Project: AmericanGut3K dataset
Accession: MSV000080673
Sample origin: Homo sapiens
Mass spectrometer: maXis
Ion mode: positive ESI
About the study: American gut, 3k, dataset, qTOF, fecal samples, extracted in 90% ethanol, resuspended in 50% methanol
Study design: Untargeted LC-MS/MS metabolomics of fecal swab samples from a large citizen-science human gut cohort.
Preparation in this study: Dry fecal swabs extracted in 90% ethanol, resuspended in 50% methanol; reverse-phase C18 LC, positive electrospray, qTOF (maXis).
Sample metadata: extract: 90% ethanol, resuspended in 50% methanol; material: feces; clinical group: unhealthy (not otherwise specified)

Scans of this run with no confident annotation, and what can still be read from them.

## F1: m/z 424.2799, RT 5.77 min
m=89.0608;h=10,m=124.1144;h=3,m=133.0866;h=3 C6H13O3+,m=135.0815;h=3,m=142.0274;h=5,m=155.0104;h=21 C3H8O5P+,m=161.1297;h=3,m=171.0142;h=3,m=175.1429;h=3,m=190.9669;h=3,m=192.9453;h=4,m=198.1283;h=4 C14H16N+,m=216.1840;h=3,m=235.1223;h=4,m=236.0954;h=3,m=252.2682;h=44 C17H34N+ (C3H9O6P lost),m=253.2713;h=10,m=254.1435;h=3,m=270.2791;h=14 C17H36NO+ (C3H7O5P lost),m=271.2821;h=4,m=283.1728;h=6,m=303.1848;h=3,m=350.2412;h=6,m=361.2858;h=3,m=369.1579;h=3,m=369.2413;h=3,m=369.7535;h=3,m=381.8548;h=3,m=385.1787;h=6,m=385.2176;h=3,m=406.2732;h=10 C20H41NO5P+ (H2O lost),m=407.2789;h=6,m=410.5046;h=3,m=419.1858;h=3,m=422.3216;h=3,m=424.2801;h=100 precursor
Annotation: Likely the lipid LPE O-15:1 (C20H42NO6P, [M+H]+).

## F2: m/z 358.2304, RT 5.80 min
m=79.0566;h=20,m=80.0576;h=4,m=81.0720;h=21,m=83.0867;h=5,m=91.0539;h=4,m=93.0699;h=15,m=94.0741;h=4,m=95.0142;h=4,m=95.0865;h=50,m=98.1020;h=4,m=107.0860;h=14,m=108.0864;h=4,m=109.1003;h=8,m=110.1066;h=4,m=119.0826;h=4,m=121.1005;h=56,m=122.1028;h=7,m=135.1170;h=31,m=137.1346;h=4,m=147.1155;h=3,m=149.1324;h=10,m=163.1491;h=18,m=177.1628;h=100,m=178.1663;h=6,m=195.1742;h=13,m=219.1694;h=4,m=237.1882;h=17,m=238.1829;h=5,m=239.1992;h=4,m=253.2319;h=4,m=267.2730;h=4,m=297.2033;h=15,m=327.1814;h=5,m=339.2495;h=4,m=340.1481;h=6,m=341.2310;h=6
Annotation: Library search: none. No formula scored well. Small ions: 149.1324 C11H17+, 135.1170 C10H15+, 121.1005 C9H13+, 107.0860 C8H11+, 95.0865 C7H11+, 93.0699 C7H9+.

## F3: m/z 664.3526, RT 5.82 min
m=89.0600;h=11 C4H9O2+,m=95.0859;h=11 C7H11+,m=119.0861;h=10 C9H11+,m=121.0980;h=6,m=133.0862;h=30 C6H13O3+,m=145.1018;h=15 C11H13+,m=147.1139;h=7,m=157.0970;h=9,m=163.1104;h=10 C11H15O+,m=171.1116;h=9,m=177.1093;h=16,m=191.1033;h=6,m=227.1780;h=100 C17H23+,m=228.1818;h=23,m=257.2460;h=6 C16H33O2+,m=287.1969;h=16,m=347.2271;h=17,m=467.2609;h=10 C25H39O8+ (C6H15NO6 lost),m=489.2458;h=8,m=527.2888;h=6,m=549.2655;h=8 C29H41O10+ (C2H13NO4 lost),m=583.4376;h=10,m=584.4419;h=8,m=585.3254;h=6 C30H49O11+ (CH5NO3 lost),m=587.3035;h=36 C29H47O12+ (C2H7NO2 lost),m=588.3073;h=20,m=589.3108;h=7,m=607.3160;h=11,m=609.2844;h=10,m=617.4513;h=10,m=619.9148;h=10,m=620.9149;h=8,m=622.3802;h=16,m=622.8931;h=13,m=662.3810;h=10,m=664.3503;h=15 precursor
Annotation: Tentative composition C31H54NO14+. This ion alone may not settle the call.

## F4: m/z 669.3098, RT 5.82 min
m=87.0452;h=2,m=89.0582;h=3 C4H9O2+,m=117.0688;h=2 C9H9+,m=124.0852;h=1,m=131.0856;h=2 C10H11+,m=133.0858;h=5 C6H13O3+,m=145.1000;h=3 C11H13+,m=157.1010;h=3 C12H13+,m=159.1146;h=2,m=171.1162;h=2 C13H15+,m=173.1304;h=2,m=177.1142;h=3,m=188.0969;h=4,m=199.1260;h=1,m=221.1373;h=2 C10H21O5+,m=227.1793;h=18 C17H23+,m=228.1840;h=4,m=287.2016;h=2 C19H27O2+,m=309.1790;h=2,m=327.1971;h=2 C21H27O3+,m=359.2301;h=2,m=429.2244;h=2 C23H34NaO6+,m=489.2408;h=3 C25H38NaO8+ (C6H12O6 lost),m=490.2494;h=2,m=547.2985;h=2 C23H47O14+ (C8H3Na lost),m=549.2679;h=5,m=607.3185;h=2,m=609.2892;h=13,m=610.2872;h=4,m=611.2998;h=1,m=619.9182;h=3,m=622.3903;h=6,m=622.8950;h=3,m=666.3561;h=2,m=667.3309;h=12,m=669.3105;h=100 precursor
Annotation: Tentative composition C31H50NaO14+. This scan alone may not settle the call.

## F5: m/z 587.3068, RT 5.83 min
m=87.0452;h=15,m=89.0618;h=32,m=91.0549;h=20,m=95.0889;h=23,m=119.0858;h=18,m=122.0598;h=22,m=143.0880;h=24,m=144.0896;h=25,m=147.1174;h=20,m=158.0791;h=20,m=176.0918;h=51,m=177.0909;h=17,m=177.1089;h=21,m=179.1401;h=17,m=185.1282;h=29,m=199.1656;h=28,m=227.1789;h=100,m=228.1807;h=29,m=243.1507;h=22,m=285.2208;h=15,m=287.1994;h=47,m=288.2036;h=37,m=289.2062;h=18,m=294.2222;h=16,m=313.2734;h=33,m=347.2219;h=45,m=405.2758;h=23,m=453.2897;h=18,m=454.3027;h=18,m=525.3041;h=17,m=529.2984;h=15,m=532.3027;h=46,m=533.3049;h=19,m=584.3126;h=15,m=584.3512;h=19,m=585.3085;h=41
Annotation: Tentative composition C29H47O12+. This scan alone may not settle the call. Much of the strong signal is not assigned to this ion.

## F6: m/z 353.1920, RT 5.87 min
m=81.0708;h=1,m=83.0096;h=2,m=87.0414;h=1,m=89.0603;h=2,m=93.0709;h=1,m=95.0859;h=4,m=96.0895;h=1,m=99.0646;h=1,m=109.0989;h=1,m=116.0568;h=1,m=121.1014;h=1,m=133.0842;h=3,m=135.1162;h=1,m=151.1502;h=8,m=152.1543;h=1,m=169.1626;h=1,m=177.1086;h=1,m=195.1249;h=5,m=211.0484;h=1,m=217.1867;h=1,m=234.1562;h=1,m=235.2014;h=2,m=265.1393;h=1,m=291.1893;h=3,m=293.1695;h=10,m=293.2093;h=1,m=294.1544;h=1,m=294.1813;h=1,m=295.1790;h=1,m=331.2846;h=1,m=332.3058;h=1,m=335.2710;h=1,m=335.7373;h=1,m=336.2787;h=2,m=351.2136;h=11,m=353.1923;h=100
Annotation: Tentative composition C17H30NaO6+. This scan alone may not settle the call.

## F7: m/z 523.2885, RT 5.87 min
m=85.0656;h=7 C5H9O+,m=95.0871;h=9,m=97.1034;h=5,m=121.1012;h=13 C9H13+,m=122.1043;h=5,m=133.0837;h=13,m=147.1168;h=11 C11H15+,m=155.0067;h=8,m=199.1634;h=7,m=203.1793;h=37 C15H23+,m=209.1182;h=6 C12H17O3+,m=263.1963;h=12 C15H28NaO2+,m=283.2007;h=5 C18H28NaO+,m=323.2188;h=5,m=339.2873;h=26,m=340.2997;h=6,m=341.2985;h=5,m=343.2119;h=11 C18H31O6+ (C8H13NaO3 lost),m=345.2038;h=21 C19H30NaO4+ (C7H14O5 lost),m=374.3820;h=5,m=383.2398;h=10,m=403.2395;h=15,m=405.2224;h=23 C21H34NaO6+ (C5H10O3 lost),m=406.2302;h=5,m=419.2551;h=5,m=443.2655;h=13 C23H39O8+ (C3H5NaO lost),m=463.2661;h=22 C24H40NaO7+ (C2H4O2 lost),m=464.2639;h=5,m=465.2434;h=34,m=476.8397;h=8,m=477.2685;h=5,m=477.3434;h=9,m=485.3578;h=5,m=520.3097;h=5,m=521.2662;h=32,m=523.2870;h=100 precursor
Annotation: Tentative composition C26H44NaO9+. This scan alone may not settle the call.

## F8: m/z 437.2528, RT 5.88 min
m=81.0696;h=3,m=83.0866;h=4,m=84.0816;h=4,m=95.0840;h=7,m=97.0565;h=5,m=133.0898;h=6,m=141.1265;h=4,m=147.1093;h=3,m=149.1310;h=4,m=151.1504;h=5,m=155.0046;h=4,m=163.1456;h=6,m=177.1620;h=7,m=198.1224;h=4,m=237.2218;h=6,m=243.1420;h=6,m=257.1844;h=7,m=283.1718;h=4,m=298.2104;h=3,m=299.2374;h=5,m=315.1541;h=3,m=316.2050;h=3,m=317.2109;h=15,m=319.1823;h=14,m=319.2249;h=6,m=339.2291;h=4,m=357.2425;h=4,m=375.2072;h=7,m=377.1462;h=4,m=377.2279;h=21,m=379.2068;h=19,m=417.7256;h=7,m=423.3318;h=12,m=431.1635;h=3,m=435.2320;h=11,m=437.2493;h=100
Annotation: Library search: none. No formula scored well. Small ions: 84.0816 C5H10N+, 81.0696 C6H9+. Commonly read as 84.0816 (lysine or pipecolate immonium), though other structures fit.
